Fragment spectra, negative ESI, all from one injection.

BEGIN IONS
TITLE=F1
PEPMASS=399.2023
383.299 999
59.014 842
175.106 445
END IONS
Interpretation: Best ion formula, uncertain: C20H31O8-. This scan alone may not settle the call. Some main peaks are unassigned, so the spectrum may be mixed. The spectrum may be mixed. tR 20.3 min. Collision energy 30.

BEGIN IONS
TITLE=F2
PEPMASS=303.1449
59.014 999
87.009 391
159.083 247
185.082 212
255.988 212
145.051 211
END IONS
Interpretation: Best ion formula, uncertain: C14H23O7-. Confidence 0.62. The spectrum may be mixed. tR 20.3 min. Collision energy 30.
Annotated peaks: 185.082 C9H13O4- | 145.051 C6H9O4- | 87.009 C3H3O3- | 59.014 C2H3O2-

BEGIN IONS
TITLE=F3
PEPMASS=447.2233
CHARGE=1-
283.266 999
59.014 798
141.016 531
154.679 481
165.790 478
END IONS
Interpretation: Best ion formula, uncertain: C21H35O10-. This scan alone may not settle the call. The spectrum may be mixed. tR 20.2 min. Collision energy 30.

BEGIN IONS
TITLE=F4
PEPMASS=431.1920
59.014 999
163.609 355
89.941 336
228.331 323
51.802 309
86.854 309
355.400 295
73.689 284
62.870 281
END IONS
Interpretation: Best ion formula, uncertain: C20H31O10-. Some main peaks are unassigned, so the spectrum may be mixed. The spectrum may be mixed. tR 20.3 min. Collision energy 30.

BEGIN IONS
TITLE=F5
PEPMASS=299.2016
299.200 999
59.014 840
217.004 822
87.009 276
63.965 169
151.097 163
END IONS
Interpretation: Unassigned. The spectrum may be mixed. tR 20.3 min. Collision energy 30.

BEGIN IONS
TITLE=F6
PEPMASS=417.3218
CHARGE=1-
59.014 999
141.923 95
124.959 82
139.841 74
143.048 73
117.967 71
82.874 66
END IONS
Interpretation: Best ion formula, uncertain: C23H45O6-. Confidence 0.65. The spectrum may be mixed. tR 20.3 min. Collision energy 30.
Annotated peaks: 59.014 C2H3O2-

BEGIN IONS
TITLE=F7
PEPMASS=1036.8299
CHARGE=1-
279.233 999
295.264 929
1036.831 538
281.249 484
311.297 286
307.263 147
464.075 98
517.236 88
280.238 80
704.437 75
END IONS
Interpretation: [M-H]- of C61H116NO9P; a weak lead is CCCCCC=CCC=CCCCCCCCC(=O)OC(COC(=O)CCCCCCCCCCCCCCCCCCC)COP(=O)(O)OCCNC(=O)CCCCCCCCCCCCCCCCC or something close to it. Likely class: Glycerophospholipids. Confidence 0.53. tR 20.3 min. Collision energy 30.
Annotated peaks: 1036.831 C61H115NO9P- (precursor) | 307.263 C20H35O2- | 295.264 C19H35O2- | 281.249 C18H33O2- | 279.233 C18H31O2-
Chance of each structure for C61H116NO9P [M-H]-: CCCCCC=CCC=CCCCCCCCC(=O)OC(COC(=O)CCCCCCCCCCCCCCCCCCC)COP(=O)(O)OCCNC(=O)CCCCCCCCCCCCCCCCC, p=25% | CCCCCC=CCC=CCCCCCCCC(=O)OCC(COP(=O)(O)OCCNC(=O)CCCCCCCCCCCCCCCCC)OC(=O)CCCCCCCCCCCCCCCCCCC, p=8% | none of these, p=67%

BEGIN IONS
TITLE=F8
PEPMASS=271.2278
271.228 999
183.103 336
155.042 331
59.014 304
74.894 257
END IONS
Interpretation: Best ion formula, uncertain: C16H31O3-. This scan alone may not settle the call. The spectrum may be mixed. tR 20.3 min. Collision energy 30.

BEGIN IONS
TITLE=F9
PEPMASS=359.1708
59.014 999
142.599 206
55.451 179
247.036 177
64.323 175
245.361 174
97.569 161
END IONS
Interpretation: The ion is C17H27O8-. This scan alone may not settle the call. Some main peaks are unassigned, so the spectrum may be mixed. tR 20.2 min. Collision energy 30.

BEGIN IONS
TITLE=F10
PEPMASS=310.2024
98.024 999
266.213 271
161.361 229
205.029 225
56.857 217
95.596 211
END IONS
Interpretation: The ion is C17H28NO4-. This scan alone may not settle the call. Confidence 0.90. tR 20.3 min. Collision energy 30.
Annotated peaks: 266.213 C16H28NO2- loss of CO2 | 98.024 C4H4NO2-

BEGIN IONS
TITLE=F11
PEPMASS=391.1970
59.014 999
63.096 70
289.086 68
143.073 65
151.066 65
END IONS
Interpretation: Best ion formula, uncertain: C18H31O9-. Confidence 0.67. The spectrum may be mixed. tR 20.3 min. Collision energy 30.
Annotated peaks: 59.014 C2H3O2-

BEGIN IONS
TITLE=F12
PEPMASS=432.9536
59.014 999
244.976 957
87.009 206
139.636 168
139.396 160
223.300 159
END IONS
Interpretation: Likely inorganic or metal-containing ion. This scan alone may not settle the call. Confidence 0.78. The spectrum may be mixed. tR 20.3 min. Collision energy 30.

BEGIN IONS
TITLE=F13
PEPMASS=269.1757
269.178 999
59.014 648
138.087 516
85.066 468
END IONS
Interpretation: Ion C15H25O4-, likely [M-H]- of C15H26O4; structure open. Confidence 0.73. The spectrum may be mixed. tR 20.3 min. Collision energy 30.
Annotated peaks: 269.178 C15H25O4- (precursor) | 85.066 C5H9O- | 59.014 C2H3O2-

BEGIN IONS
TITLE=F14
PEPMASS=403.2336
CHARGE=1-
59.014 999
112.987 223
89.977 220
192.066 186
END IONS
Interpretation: Best ion formula, uncertain: C20H35O8-. Confidence 0.54. The spectrum may be mixed. tR 20.3 min. Collision energy 30.
Annotated peaks: 112.987 C4HO4- | 59.014 C2H3O2-

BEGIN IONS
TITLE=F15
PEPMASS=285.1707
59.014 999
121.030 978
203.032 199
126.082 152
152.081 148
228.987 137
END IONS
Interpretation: Best ion formula, uncertain: C15H25O5-. Confidence 0.57. The spectrum may be mixed. tR 20.3 min. Collision energy 30.
Annotated peaks: 121.030 C7H5O2- | 59.014 C2H3O2-

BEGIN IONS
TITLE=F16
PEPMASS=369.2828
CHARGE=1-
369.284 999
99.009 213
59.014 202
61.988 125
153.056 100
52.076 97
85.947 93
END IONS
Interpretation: Best ion formula, uncertain: C22H41O2S-. Possibly formed in the source. The spectrum may be mixed. tR 20.3 min. Collision energy 30.

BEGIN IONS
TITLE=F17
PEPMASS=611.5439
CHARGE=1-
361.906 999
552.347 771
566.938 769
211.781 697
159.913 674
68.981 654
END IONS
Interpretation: Likely inorganic or metal-containing ion. Confidence 0.65. tR 20.3 min. Collision energy 30.

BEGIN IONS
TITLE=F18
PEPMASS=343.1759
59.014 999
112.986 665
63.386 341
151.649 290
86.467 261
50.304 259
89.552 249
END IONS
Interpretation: Best ion formula, uncertain: C17H27O7-. This scan alone may not settle the call. Some main peaks are unassigned, so the spectrum may be mixed. The spectrum may be mixed. tR 20.2 min. Collision energy 30.

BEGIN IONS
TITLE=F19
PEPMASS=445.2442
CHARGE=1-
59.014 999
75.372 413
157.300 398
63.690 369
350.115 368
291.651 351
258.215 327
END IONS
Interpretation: Best ion formula, uncertain: C22H37O9-. This ion alone may not settle the call. Some main peaks are unassigned, so the spectrum may be mixed. The spectrum may be mixed. tR 20.3 min. Collision energy 30.

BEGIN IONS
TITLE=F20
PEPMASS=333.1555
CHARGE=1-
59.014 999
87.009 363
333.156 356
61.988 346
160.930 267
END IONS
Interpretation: Best ion formula, uncertain: C15H25O8-. Confidence 0.64. tR 20.3 min. Collision energy 30.
Annotated peaks: 333.156 C15H25O8- (precursor) | 87.009 C3H3O3- | 59.014 C2H3O2-

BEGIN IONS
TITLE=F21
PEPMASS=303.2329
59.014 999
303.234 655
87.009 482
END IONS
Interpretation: The ion is C20H31O2-. This scan alone may not settle the call. Confidence 0.91. The spectrum may be mixed. tR 20.3 min. Collision energy 30.
Annotated peaks: 303.234 C20H31O2- (precursor) | 59.014 C2H3O2-

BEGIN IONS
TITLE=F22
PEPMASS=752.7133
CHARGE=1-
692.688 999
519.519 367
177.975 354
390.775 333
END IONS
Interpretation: Best ion formula, uncertain: C47H94NO5-. tR 20.3 min. Collision energy 30.

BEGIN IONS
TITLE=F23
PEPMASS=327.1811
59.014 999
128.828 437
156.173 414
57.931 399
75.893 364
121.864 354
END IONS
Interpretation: Best ion formula, uncertain: C17H27O6-. This scan alone may not settle the call. The spectrum may be mixed. tR 20.3 min. Collision energy 30.

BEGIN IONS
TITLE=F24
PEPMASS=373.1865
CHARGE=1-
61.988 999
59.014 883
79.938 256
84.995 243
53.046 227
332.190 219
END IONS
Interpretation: Best ion formula, uncertain: C18H29O8-. This scan alone may not settle the call. Some main peaks are unassigned, so the spectrum may be mixed. The spectrum may be mixed. tR 20.3 min. Collision energy 30.

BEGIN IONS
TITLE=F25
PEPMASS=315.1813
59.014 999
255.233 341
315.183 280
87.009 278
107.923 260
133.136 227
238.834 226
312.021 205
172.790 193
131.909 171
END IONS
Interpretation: The ion is C16H27O6-. This scan alone may not settle the call. The spectrum may be mixed. tR 20.3 min. Collision energy 30.

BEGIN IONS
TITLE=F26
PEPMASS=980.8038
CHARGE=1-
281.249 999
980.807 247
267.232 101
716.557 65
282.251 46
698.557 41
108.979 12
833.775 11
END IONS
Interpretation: Ion C58H111NO8P-, likely [M-H]- of C58H112NO8P; structure open. Likely class: Glycerophospholipids. Confidence 0.81. tR 20.3 min. Collision energy 30.
Annotated peaks: 980.807 C58H111NO8P- (precursor) | 281.249 C18H33O2- | 267.232 C17H31O2-
Chance of each structure for C58H112NO8P [M-H]-: CCCCCCCCC=CCCCCCCCC(=O)OC(COC=CCCCCCCCCCCCCC(C)C)COP(=O)(O)OCCNC(=O)CCCCCCCCCCCCCCCCC, p=16% | none of these, p=84%

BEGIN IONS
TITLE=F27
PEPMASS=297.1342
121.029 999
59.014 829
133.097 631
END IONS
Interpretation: Best ion formula, uncertain: C15H21O6-. Confidence 0.85. The spectrum may be mixed. tR 20.3 min. Collision energy 30.
Annotated peaks: 121.029 C7H5O2- | 59.014 C2H3O2-

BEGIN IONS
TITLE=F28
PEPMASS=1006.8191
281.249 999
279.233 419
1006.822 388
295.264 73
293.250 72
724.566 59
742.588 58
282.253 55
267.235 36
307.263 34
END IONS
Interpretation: Best ion formula, uncertain: C60H113NO8P-. Confidence 0.64. tR 20.3 min. Collision energy 30.
Annotated peaks: 1006.822 C60H113NO8P- (precursor) | 724.566 C42H79NO6P- | 295.264 C19H35O2- | 281.249 C18H33O2- | 279.233 C18H31O2-

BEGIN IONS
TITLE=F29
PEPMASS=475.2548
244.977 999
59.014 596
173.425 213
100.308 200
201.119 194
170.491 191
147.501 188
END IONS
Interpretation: Best ion formula, uncertain: C23H39O10-. This ion alone may not settle the call. Some main peaks are unassigned, so the spectrum may be mixed. The spectrum may be mixed. tR 20.2 min. Collision energy 30.

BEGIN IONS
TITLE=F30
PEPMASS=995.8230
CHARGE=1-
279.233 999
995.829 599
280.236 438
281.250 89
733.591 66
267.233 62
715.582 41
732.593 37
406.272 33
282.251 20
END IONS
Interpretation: [M-H]- of C59H114NO8P; a weak lead is CCCCCCC=CCCCCCCCCCC(=O)OC(COC=CCCCCCCCCCCCCCCCCCCCCCCCCCC)COP(=O)(O)OCCNC(=O)CCCCCCC or something close to it. Likely class: Glycerophospholipids. The selected precursor is its M+1 isotope peak. Confidence 0.52. tR 20.3 min. Collision energy 30.

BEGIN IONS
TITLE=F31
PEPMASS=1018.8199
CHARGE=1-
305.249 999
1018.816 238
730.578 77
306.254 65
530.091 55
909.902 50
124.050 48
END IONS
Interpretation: Ion C61H113NO8P-, likely [M-H]- of C61H114NO8P; structure open. Likely class: Glycerophospholipids. Confidence 0.94. tR 20.3 min. Collision energy 30.
Annotated peaks: 1018.816 C61H113NO8P- (precursor) | 305.249 C20H33O2-
Chance of each structure for C61H114NO8P [M-H]-: CCC=CCC=CCC=CCCCCCCCCCC(=O)OC(COC=CCCCCCCCCCCCCCCCC)COP(=O)(O)OCCNC(=O)CCCCCCCCCCCCCCCCC, p=6% | CCCCCC=CCC=CCC=CCCCCCCC(=O)OC(COC=CCCCCCCCCCCCCCCCCCCCCCC)COP(=O)(O)OCCNC(=O)CCCCCCCCCCC, p=3% | CCCCCC=CCC=CCC=CCCCCCCC(=O)OC(COC=CCCCCCCCCCCCCCCCCCCCC)COP(=O)(O)OCCNC(=O)CCCCCCCCCCCCC, p=3% | none of these, p=88%

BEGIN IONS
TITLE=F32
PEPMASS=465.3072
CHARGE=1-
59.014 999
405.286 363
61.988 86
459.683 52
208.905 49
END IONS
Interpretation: Candidate ion formulas, none certain: C24H41N4O5-, score 0.47; C23H45O9-, score 0.35. Precursor loses C2H4O2 to 405.286. tR 20.3 min. Collision energy 30.

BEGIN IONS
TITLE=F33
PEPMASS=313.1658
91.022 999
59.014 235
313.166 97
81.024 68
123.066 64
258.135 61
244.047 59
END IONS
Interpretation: No confident match or formula. The spectrum may be mixed. tR 20.3 min. Collision energy 30.

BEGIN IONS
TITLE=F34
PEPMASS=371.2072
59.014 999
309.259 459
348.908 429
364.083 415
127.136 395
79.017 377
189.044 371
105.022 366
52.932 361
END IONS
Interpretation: Best ion formula, uncertain: C19H31O7-. Some main peaks are unassigned, so the spectrum may be mixed. The spectrum may be mixed. tR 20.3 min. Collision energy 30.

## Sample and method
Organism or sample type: Caenorhabditis elegans
Acquired on: Thermo Orbitrap ID-X Tribrid
Preparation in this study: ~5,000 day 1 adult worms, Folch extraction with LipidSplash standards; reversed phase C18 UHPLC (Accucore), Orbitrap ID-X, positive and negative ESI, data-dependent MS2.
Time: day 1 adult
Medium: NGM plates with OP50, 51 mM NaCl
Method: negative mode lipidomics, C18
Genotype: osm-8(dr170) mutant
Material: whole worms (day 1 adults)
Project: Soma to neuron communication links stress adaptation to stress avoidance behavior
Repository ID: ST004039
